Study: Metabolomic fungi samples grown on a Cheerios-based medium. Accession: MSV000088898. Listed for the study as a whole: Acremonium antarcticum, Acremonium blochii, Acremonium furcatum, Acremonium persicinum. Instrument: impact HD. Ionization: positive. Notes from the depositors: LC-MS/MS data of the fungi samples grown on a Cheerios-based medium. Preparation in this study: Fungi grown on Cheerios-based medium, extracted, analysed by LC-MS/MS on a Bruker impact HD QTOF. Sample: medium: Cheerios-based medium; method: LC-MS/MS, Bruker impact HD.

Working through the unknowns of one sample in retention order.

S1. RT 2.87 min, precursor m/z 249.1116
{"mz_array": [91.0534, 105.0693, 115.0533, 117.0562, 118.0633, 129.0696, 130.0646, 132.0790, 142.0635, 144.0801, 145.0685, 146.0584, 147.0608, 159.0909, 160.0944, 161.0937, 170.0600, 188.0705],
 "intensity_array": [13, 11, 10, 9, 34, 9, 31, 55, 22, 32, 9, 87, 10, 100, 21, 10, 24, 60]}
Ion formula probably C14H17O4+. This scan alone may not settle the call. Much of the strong signal is not assigned to this ion.

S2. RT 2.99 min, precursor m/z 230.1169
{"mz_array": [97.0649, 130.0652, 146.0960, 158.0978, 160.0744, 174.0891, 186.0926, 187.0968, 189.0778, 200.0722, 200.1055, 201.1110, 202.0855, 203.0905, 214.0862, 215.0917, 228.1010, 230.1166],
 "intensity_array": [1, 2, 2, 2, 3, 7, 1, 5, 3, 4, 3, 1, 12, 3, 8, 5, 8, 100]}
Ion C14H16NO2+, likely [M+H]+ of C14H15NO2; structure open.

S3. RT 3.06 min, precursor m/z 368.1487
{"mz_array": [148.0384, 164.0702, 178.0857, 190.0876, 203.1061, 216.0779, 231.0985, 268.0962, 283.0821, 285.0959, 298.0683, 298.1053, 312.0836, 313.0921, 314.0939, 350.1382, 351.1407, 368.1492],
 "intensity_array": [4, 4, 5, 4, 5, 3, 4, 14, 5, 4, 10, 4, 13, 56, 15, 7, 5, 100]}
Mass differences fit H2O to 350.1382, C4H8 to 312.0836. Tentative formulas, best first: C13H26N3O7S+, score 0.26. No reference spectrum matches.

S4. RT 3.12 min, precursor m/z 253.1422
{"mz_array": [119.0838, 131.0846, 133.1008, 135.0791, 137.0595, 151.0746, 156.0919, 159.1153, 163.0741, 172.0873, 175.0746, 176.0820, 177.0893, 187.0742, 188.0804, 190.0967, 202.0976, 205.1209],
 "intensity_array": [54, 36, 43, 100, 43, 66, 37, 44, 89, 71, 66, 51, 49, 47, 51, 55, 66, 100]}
Ion C14H21O4+, likely [M+H]+ of C14H20O4; structure open. Confidence 0.90.
Peaks:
205.1209 = C13H17O2+
187.0742 = C12H11O2+
177.0893 = C11H13O2+
175.0746 = C11H11O2+
163.0741 = C10H11O2+
159.1153 = C12H15+
151.0746 = C9H11O2+
137.0595 = C8H9O2+
135.0791 = C9H11O+
133.1008 = C10H13+
131.0846 = C10H11+

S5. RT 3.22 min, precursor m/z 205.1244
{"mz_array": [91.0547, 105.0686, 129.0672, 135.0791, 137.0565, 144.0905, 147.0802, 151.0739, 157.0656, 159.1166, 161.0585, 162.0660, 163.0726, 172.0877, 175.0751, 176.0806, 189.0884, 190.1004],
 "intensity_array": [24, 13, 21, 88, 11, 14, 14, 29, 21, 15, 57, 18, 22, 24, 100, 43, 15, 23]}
Low-mass fragments fit 91.0547 C7H7+. No confident formula. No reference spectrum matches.

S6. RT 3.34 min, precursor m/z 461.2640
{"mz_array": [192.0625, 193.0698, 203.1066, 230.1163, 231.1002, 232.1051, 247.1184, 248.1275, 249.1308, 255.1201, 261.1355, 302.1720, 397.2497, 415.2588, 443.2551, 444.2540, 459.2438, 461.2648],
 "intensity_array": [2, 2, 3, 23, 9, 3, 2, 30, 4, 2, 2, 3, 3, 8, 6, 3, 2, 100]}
Ion C25H37N2O6+, likely [M+H]+ of C25H36N2O6; structure open. Confidence 0.74.
Peaks:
461.2648 = C25H37N2O6+ precursor
443.2551 = C25H35N2O5+
415.2588 = C24H35N2O4+
397.2497 = C24H33N2O3+
255.1201 = C13H19O5+
248.1275 = C14H18NO3+
247.1184 = C11H19O6+
231.1002 = C14H15O3+
230.1163 = C14H16NO2+
203.1066 = C13H15O2+
193.0698 = C7H13O6+

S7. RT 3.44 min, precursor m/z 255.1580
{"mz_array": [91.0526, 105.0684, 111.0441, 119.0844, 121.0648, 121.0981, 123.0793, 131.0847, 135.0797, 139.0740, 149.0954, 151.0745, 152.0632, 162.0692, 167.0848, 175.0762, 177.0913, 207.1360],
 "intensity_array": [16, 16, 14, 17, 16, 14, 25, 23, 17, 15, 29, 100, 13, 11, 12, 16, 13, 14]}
Ion formula probably C14H23O4+. Confidence 0.80.
Peaks:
207.1360 = C13H19O2+
177.0913 = C11H13O2+
175.0762 = C11H11O2+
167.0848 = C13H11+
151.0745 = C9H11O2+
149.0954 = C10H13O+
139.0740 = C8H11O2+
135.0797 = C9H11O+
131.0847 = C10H11+
123.0793 = C8H11O+
121.0648 = C8H9O+
119.0844 = C9H11+
111.0441 = C6H7O2+
105.0684 = C8H9+

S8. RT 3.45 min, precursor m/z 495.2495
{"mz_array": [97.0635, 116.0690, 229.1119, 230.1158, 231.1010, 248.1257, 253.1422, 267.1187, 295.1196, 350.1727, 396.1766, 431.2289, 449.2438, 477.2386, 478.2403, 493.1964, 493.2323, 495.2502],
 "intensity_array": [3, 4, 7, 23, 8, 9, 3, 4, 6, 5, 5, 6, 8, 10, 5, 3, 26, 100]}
Ion formula probably C28H35N2O6+. Confidence 0.55.
Peaks:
495.2502 = C28H35N2O6+ precursor
477.2386 = C28H33N2O5+
449.2438 = C27H33N2O4+
396.1766 = C23H26NO5+
350.1727 = C22H24NO3+
253.1422 = C14H21O4+
248.1257 = C14H18NO3+
231.1010 = C14H15O3+
230.1158 = C14H16NO2+
116.0690 = C5H10NO2+
97.0635 = C6H9O+

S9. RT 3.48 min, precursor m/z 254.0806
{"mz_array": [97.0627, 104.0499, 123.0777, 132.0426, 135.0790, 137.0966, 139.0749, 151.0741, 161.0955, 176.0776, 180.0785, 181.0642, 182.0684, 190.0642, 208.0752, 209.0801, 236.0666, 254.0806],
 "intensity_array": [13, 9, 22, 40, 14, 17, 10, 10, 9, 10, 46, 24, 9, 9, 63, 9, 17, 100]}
Ion C15H12NO3+, likely [M+H]+ of C15H11NO3; structure open.

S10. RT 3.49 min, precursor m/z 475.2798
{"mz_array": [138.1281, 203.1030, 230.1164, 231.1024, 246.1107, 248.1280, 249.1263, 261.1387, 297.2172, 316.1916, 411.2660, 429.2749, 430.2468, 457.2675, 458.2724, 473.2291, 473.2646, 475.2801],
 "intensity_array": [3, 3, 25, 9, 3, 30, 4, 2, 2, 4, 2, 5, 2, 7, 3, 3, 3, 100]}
Ion formula probably C26H39N2O6+. Confidence 0.70.
Peaks:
475.2801 = C26H39N2O6+ precursor
457.2675 = C26H37N2O5+
429.2749 = C25H37N2O4+
411.2660 = C25H35N2O3+
316.1916 = C19H26NO3+
297.2172 = C16H29N2O3+
261.1387 = C18H17N2+
249.1263 = C18H17O+
248.1280 = C14H18NO3+
246.1107 = C14H16NO3+
231.1024 = C14H15O3+
230.1164 = C14H16NO2+
203.1030 = C8H15N2O4+
138.1281 = C9H16N+

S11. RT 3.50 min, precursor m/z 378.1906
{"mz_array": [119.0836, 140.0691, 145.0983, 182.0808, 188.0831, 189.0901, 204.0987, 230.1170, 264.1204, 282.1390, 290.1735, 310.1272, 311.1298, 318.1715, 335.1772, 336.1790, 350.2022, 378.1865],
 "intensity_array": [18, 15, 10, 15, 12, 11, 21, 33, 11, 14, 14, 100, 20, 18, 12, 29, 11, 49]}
Ion formula probably C20H28NO6+. Confidence 0.56.
Peaks:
378.1865 = C20H28NO6+ precursor
336.1790 = C18H26NO5+
318.1715 = C18H24NO4+
310.1272 = C15H20NO6+
290.1735 = C17H24NO3+
264.1204 = C14H18NO4+
230.1170 = C14H16NO2+
189.0901 = C12H13O2+
182.0808 = C9H12NO3+
140.0691 = C7H10NO2+

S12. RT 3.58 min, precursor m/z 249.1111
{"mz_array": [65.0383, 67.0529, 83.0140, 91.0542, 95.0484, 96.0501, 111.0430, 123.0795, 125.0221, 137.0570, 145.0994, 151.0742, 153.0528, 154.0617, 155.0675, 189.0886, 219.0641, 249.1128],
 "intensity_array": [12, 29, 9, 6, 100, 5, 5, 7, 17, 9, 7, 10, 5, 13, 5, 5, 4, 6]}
Ion C14H17O4+, likely [M+H]+ of C14H16O4; structure open. Confidence 0.87.
Peaks:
249.1128 = C14H17O4+ precursor
219.0641 = C12H11O4+
151.0742 = C9H11O2+
125.0221 = C6H5O3+
123.0795 = C8H11O+
111.0430 = C6H7O2+
95.0484 = C6H7O+
91.0542 = C7H7+
67.0529 = C5H7+
65.0383 = C5H5+

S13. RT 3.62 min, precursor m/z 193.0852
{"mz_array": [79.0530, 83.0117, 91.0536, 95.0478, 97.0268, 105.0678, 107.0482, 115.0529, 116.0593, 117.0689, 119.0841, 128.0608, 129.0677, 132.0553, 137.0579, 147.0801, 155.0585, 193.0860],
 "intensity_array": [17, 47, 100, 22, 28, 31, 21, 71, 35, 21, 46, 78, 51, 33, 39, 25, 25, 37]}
Ion C11H13O3+, likely [M+H]+ of C11H12O3; structure open. Likely class: Pyrans. Confidence 0.79.
Peaks:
193.0860 = C11H13O3+ precursor
147.0801 = C10H11O+
119.0841 = C9H11+
117.0689 = C9H9+
115.0529 = C9H7+
107.0482 = C7H7O+
95.0478 = C6H7O+
91.0536 = C7H7+
83.0117 = C4H3O2+
79.0530 = C6H7+
Ranked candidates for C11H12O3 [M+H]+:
Trichopyrone, CC=CC=Cc1cc(O)c(C)c(=O)o1, p=0.40
none of these, p=0.60

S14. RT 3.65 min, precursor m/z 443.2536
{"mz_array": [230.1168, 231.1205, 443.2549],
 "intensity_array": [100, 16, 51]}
Tentative formulas, best first: C25H35N2O5+, score 0.82. The first would be C25H34N2O5 as [M+H]+. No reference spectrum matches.

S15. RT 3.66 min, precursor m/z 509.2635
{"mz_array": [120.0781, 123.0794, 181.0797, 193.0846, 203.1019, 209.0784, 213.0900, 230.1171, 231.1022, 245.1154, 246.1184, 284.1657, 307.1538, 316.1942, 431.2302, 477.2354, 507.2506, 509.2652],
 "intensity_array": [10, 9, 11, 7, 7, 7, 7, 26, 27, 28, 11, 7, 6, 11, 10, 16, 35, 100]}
Ion formula probably C29H37N2O6+. This scan alone may not settle the call. Confidence 0.79.
Peaks:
509.2652 = C29H37N2O6+ precursor
477.2354 = C28H33N2O5+
431.2302 = C27H31N2O3+
307.1538 = C17H23O5+
284.1657 = C18H22NO2+
245.1154 = C15H17O3+
231.1022 = C14H15O3+
230.1171 = C14H16NO2+
213.0900 = C14H13O2+
203.1019 = C8H15N2O4+
193.0846 = C11H13O3+
123.0794 = C8H11O+

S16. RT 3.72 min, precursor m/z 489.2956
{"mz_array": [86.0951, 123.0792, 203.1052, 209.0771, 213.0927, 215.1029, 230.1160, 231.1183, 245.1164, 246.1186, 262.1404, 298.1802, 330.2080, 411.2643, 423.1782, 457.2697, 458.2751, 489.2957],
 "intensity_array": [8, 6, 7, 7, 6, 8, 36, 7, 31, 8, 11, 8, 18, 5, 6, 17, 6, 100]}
Mass differences fit CH4O to 457.2697. Low-mass fragments fit 86.0951 C5H12N+. No confident formula. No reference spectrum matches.

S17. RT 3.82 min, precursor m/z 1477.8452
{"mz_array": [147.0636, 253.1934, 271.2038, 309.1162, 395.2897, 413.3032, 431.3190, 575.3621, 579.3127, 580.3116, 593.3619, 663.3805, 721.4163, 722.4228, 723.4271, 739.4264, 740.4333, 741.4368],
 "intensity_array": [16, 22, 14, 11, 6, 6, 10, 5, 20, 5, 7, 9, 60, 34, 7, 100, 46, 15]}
Ion formula C78H125O26+; adduct and structure open. Another ion of the same compound would help confirm this. Much of the strong signal is not assigned to this ion.

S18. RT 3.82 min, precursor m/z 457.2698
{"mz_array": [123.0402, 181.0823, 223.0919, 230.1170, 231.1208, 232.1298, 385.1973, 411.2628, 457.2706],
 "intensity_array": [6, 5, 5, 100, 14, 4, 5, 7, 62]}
Ion formula probably C26H37N2O5+. Confidence 0.51.
Peaks:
457.2706 = C26H37N2O5+ precursor
411.2628 = C25H35N2O3+
385.1973 = C23H29O5+
230.1170 = C14H16NO2+
181.0823 = C5H13N2O5+

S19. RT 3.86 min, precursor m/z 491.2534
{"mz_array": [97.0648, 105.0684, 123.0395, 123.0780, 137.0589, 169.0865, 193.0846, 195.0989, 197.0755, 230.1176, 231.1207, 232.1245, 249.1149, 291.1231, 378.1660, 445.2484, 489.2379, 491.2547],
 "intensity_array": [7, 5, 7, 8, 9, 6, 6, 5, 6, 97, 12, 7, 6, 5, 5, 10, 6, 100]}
Ion formula probably C29H35N2O5+. Confidence 0.63.
Peaks:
491.2547 = C29H35N2O5+ precursor
445.2484 = C28H33N2O3+
378.1660 = C23H24NO4+
291.1231 = C16H19O5+
230.1176 = C14H16NO2+
193.0846 = C11H13O3+
169.0865 = C9H13O3+
137.0589 = C8H9O2+
105.0684 = C8H9+
97.0648 = C6H9O+

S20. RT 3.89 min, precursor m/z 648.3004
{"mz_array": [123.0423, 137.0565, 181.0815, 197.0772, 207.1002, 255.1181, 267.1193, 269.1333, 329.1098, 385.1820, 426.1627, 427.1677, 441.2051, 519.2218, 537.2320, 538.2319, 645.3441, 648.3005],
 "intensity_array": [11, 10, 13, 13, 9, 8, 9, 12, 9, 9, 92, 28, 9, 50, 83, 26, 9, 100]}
Ion C32H43N5NaO8+, likely [M+Na]+ of C32H43N5O8; structure open. Another ion of the same compound would help confirm this. Confidence 0.72.
Peaks:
648.3005 = C32H43N5NaO8+ precursor
181.0815 = C5H13N2O5+

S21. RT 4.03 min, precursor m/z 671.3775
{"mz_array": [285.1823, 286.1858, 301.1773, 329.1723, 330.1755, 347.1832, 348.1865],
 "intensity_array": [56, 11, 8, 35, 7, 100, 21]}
Ion formula probably C36H56NaO10+. Confidence 0.90.

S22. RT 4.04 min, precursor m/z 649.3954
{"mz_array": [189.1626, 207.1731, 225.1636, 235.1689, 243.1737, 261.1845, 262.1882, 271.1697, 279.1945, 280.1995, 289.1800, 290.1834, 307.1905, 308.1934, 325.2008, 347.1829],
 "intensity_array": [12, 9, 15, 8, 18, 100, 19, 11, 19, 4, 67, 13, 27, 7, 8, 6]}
Ion formula probably C36H57O10+. Confidence 0.82.
Peaks:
347.1829 = C20H27O5+
325.2008 = C18H29O5+
307.1905 = C18H27O4+
289.1800 = C18H25O3+
279.1945 = C17H27O3+
271.1697 = C18H23O2+
261.1845 = C17H25O2+
243.1737 = C17H23O+
235.1689 = C15H23O2+
225.1636 = C17H21+
207.1731 = C14H23O+
189.1626 = C14H21+

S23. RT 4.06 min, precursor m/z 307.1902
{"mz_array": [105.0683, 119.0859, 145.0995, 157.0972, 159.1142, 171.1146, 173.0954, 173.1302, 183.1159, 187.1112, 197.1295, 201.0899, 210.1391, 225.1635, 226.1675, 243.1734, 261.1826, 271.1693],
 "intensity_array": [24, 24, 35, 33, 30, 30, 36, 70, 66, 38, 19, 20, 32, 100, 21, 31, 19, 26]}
Ion formula C18H27O4+; adduct and structure open.

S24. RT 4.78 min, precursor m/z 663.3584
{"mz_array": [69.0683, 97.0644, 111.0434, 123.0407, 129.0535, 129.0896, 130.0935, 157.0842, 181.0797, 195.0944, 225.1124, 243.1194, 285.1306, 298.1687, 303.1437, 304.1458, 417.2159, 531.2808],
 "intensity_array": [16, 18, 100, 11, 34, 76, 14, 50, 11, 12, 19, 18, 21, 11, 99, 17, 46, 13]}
Ion C32H55O14+, likely [M+H]+ of C32H54O14; structure open. Likely class: Peptidomimetics. Confidence 0.84.
Peaks:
531.2808 = C26H43O11+
303.1437 = C14H23O7+
285.1306 = C14H21O6+
225.1124 = C12H17O4+
129.0896 = C7H13O2+
129.0535 = C6H9O3+
111.0434 = C6H7O2+
97.0644 = C6H9O+

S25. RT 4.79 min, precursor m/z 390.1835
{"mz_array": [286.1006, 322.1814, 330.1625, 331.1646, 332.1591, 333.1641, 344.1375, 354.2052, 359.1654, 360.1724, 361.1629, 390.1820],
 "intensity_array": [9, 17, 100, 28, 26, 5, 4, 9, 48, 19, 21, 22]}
Mass differences fit CH2O to 360.1724, C2H4O2 to 330.1625. No confident formula. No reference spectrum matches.
